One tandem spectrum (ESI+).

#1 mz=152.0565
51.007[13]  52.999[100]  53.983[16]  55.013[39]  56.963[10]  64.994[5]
Ion formula C5H6N5O+; adduct and structure open. This scan alone may not settle the call. Much of the strong signal is not assigned to this ion. tR 1.3 min.

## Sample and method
Sample origin: Antarctic bacteria
MS platform: Agilent QTOF
Study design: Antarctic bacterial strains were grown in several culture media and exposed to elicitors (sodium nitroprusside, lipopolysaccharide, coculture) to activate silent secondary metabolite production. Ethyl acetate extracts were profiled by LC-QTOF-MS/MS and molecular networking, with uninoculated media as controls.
This injection: medium: M2; treatment: lipopolysaccharide (LPS)
Study: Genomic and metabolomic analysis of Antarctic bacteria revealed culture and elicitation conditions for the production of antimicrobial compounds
Keywords: Metabolome, Antarctic, Bacteria
